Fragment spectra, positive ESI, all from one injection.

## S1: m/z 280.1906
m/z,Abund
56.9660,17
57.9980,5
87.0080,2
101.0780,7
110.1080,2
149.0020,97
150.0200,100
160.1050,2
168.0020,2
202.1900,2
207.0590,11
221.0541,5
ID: Tentative composition C16H26NO3+. Some main peaks are unassigned, so the spectrum may be mixed. Observed at 58.7 min.

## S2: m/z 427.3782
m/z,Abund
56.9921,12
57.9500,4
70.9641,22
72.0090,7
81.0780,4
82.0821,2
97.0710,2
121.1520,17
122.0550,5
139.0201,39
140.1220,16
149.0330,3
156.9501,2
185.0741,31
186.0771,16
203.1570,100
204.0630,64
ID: The ion is C26H51O4+. A better scan would help confirm this. Some main peaks are unassigned, so the spectrum may be mixed. Observed at 58.7 min.

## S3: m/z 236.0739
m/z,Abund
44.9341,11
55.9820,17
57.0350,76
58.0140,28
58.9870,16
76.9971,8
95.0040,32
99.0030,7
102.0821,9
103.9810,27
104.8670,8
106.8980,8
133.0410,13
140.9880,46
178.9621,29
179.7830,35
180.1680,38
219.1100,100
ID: Tentative composition C12H14NO2S+. A better scan would help confirm this. Observed at 58.7 min.

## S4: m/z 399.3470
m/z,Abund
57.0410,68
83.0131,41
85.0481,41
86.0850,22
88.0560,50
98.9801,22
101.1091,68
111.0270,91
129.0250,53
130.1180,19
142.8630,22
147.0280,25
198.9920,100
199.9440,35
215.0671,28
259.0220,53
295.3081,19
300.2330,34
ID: Tentative composition C24H47O4+. A better scan would help confirm this. Some main peaks are unassigned, so the spectrum may be mixed. Observed at 58.7 min.

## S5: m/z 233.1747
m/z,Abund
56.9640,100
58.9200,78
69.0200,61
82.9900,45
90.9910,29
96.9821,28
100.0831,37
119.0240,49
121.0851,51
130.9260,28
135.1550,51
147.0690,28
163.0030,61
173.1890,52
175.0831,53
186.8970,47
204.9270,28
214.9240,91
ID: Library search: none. No formula scored well. Observed at 58.7 min.

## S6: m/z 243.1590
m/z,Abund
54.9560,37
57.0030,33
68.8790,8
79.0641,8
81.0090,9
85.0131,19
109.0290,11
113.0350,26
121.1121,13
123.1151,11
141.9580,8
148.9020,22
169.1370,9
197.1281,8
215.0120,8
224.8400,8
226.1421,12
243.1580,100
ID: Tentative composition C13H23O4+. The call may need more than this one scan. Some main peaks are unassigned, so the spectrum may be mixed. Observed at 58.7 min.

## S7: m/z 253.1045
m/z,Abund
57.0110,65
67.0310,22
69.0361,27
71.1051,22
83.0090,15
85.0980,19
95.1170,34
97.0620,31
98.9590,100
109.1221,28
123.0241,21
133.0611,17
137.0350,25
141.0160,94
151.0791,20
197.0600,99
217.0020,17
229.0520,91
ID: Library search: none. No formula scored well. Observed at 58.7 min.

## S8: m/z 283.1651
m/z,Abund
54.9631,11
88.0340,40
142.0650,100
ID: Tentative composition C14H23N2O4+. A better scan would help confirm this. Confidence 0.73. Observed at 58.7 min.
Peaks: 142.0650 C10H8N+
Candidates for C7H11NO2 [2M+H]+, with the chance of each: 1-morpholin-4-ylprop-2-en-1-one, C=CC(=O)N1CCOCC1: 0.24 | not listed: 0.76

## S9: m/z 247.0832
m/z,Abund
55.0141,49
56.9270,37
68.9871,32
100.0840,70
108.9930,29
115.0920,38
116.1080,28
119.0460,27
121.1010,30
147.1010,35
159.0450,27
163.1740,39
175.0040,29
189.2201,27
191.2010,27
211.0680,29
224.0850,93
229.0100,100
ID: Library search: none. No formula scored well. Observed at 58.7 min.

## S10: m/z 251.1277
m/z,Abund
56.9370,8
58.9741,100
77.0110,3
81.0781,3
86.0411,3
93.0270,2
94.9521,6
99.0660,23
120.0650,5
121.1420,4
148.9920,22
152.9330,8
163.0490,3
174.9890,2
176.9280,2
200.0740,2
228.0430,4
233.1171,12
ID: The ion is C14H19O4+. A better scan would help confirm this. Some main peaks are unassigned, so the spectrum may be mixed. Observed at 58.8 min.

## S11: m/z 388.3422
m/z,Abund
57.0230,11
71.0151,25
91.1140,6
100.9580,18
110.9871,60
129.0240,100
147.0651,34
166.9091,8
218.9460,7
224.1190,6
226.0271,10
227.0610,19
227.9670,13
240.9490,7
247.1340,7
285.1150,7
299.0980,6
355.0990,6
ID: Tentative composition C22H46NO4+. Some main peaks are unassigned, so the spectrum may be mixed. Observed at 58.8 min.

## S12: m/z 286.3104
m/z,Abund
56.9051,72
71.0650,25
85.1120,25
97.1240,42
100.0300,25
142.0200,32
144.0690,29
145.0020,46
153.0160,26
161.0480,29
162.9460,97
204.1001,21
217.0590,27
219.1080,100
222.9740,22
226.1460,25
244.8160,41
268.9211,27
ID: Tentative composition C18H40NO+. Some main peaks are unassigned, so the spectrum may be mixed. Observed at 58.8 min.

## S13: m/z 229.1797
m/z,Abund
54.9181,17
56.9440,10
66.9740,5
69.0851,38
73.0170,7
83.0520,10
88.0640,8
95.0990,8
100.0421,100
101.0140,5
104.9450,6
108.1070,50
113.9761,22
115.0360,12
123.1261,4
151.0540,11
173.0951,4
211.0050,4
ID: Tentative composition C13H25O3+. A better scan would help confirm this. Some main peaks are unassigned, so the spectrum may be mixed. Observed at 58.8 min.

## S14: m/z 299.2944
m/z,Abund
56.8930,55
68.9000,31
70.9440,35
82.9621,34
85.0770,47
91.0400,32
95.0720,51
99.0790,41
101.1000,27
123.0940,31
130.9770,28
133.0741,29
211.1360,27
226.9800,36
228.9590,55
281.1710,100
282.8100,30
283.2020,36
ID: Tentative composition C19H39O2+. Observed at 58.8 min.

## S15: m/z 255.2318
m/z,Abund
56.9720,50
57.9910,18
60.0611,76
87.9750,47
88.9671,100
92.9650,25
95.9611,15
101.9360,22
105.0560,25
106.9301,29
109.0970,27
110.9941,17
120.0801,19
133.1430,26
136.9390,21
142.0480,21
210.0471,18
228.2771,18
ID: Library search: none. No formula scored well. Observed at 58.8 min.

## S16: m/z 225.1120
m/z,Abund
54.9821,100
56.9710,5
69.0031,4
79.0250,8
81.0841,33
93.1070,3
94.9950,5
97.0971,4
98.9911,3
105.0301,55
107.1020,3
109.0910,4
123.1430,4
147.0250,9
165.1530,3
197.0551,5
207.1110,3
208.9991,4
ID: The ion is C12H17O4+. A better scan would help confirm this. Observed at 58.8 min.

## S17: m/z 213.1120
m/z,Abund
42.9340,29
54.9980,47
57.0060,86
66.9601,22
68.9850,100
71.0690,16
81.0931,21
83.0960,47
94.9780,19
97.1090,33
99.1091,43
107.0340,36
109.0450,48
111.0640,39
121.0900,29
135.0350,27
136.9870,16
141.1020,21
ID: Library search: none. No formula scored well. Observed at 58.8 min.

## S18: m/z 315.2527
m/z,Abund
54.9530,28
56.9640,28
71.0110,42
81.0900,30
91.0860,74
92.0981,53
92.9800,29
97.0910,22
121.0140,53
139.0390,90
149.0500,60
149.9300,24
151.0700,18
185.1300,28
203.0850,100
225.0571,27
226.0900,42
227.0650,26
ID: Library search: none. No formula scored well. Observed at 58.8 min.

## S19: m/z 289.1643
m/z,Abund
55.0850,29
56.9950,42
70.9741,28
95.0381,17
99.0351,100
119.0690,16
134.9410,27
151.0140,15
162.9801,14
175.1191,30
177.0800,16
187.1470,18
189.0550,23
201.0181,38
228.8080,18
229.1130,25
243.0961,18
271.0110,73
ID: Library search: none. No formula scored well. Observed at 58.8 min.

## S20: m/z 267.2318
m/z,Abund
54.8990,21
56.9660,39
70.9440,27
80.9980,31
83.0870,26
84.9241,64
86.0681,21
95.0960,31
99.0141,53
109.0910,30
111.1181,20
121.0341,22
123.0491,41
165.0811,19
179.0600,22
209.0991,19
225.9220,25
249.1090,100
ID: Tentative composition C17H31O2+. Some main peaks are unassigned, so the spectrum may be mixed. Observed at 58.8 min.

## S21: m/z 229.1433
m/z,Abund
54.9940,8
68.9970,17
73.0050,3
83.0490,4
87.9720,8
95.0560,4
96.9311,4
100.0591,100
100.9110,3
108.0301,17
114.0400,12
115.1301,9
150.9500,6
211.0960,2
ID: Tentative composition C12H21O4+. This ion alone may not settle the call. Some main peaks are unassigned, so the spectrum may be mixed. Observed at 58.8 min.

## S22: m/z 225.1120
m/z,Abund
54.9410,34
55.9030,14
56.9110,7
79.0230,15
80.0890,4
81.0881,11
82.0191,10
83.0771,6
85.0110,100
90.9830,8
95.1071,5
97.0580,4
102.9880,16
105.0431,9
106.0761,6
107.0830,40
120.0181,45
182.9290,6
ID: The ion is C12H17O4+. A better scan would help confirm this. Some main peaks are unassigned, so the spectrum may be mixed. Observed at 58.8 min.

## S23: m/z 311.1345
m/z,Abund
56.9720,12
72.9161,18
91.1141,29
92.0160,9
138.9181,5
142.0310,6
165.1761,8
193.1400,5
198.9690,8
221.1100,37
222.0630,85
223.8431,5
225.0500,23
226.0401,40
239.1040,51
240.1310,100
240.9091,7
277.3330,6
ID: Likely siloxane background ion. A better scan would help confirm this. Confidence 0.93. Observed at 58.8 min.

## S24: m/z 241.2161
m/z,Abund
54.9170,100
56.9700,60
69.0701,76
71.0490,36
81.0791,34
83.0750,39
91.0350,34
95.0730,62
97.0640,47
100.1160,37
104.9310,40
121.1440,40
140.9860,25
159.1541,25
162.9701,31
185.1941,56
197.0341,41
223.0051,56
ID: Tentative composition C15H29O2+. Some main peaks are unassigned, so the spectrum may be mixed. Observed at 58.8 min.

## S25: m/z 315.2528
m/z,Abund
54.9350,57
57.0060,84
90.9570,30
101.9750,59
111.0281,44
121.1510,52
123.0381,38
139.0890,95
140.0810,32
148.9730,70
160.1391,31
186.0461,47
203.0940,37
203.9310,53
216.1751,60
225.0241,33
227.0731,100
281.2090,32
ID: Tentative composition C18H35O4+. Some main peaks are unassigned, so the spectrum may be mixed. Observed at 58.8 min.

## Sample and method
Organism: Homo sapiens
Acquired on: Orbitrap Eclipse
Preparation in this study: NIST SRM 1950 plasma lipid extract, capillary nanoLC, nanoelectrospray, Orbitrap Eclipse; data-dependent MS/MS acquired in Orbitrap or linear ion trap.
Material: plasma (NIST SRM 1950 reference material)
Method: MS/MS in quadrupole linear ion trap
Dataset: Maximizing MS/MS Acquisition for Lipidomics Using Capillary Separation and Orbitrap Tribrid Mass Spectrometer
